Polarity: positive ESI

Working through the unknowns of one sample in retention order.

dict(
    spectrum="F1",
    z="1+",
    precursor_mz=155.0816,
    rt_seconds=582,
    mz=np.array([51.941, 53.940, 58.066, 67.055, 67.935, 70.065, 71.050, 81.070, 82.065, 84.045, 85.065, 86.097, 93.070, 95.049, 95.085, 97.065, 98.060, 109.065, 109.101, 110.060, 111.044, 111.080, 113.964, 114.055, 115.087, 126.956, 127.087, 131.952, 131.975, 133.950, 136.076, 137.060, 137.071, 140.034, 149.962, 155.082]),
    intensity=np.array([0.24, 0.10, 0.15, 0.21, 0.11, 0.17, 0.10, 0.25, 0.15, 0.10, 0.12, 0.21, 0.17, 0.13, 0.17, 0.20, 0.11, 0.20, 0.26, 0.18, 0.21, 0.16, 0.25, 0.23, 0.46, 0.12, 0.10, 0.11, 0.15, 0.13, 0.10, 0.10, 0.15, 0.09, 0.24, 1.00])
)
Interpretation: Composition C7H11N2O2+; not identified further.

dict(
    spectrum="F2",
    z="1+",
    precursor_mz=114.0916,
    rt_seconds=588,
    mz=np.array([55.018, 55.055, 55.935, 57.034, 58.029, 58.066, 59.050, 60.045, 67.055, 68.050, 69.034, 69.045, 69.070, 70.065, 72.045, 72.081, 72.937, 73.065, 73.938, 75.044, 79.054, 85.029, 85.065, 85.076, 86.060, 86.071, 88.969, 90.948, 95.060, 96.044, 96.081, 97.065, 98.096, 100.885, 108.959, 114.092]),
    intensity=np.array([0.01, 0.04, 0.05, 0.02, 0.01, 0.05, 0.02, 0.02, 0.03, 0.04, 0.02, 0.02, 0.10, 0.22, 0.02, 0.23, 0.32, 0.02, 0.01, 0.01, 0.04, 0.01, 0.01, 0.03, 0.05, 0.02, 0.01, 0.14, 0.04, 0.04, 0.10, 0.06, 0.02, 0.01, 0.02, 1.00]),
    ann=["C3H3O+ (loss of C3H9N)", "C4H7+ (loss of C2H5NO)", "", "C3H5O+ (loss of C3H7N)", "", "C3H8N+ (loss of C3H4O)", "C3H7O+ (loss of C3H5N)", "C2H6NO+ (loss of C4H6)", "C5H7+ (loss of CH5NO)", "C4H6N+ (loss of C2H6O)", "C4H5O+ (loss of C2H7N)", "", "C5H9+ (loss of CH3NO)", "C4H8N+ (loss of C2H4O)", "C3H6NO+ (loss of C3H6)", "C4H10N+ (loss of C2H2O)", "", "C4H9O+ (loss of C2H3N)", "", "", "C6H7+ (loss of H2O + NH3)", "", "", "", "C4H8NO+ (loss of C2H4)", "", "", "", "", "", "C6H10N+ (loss of H2O)", "C6H9O+ (loss of NH3)", "", "", "", "precursor"]
)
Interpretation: C6H12NO+; most likely C6H11NO as [M+H]+. No structure assigned. (p = 0.78).
Possible structures for C6H11NO [M+H]+ (probability): Caprolactam, OC1=NCCCCC1 (0.13); 3-iminohexan-2-one, CCCC(=N)C(C)=O (0.05); not listed (0.82)

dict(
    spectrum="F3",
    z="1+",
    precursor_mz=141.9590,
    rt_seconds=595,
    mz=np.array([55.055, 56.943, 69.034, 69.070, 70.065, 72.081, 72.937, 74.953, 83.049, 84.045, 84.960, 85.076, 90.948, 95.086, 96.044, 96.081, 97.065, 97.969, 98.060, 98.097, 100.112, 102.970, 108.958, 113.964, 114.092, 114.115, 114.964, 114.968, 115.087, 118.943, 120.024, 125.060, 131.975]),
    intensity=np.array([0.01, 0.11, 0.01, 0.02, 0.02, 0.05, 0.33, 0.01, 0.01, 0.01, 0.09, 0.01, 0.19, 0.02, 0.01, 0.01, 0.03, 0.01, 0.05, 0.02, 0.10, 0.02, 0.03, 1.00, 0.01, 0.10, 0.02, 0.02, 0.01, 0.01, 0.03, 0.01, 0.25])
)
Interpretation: Reads as inorganic or metal-containing ion. (p = 0.80)
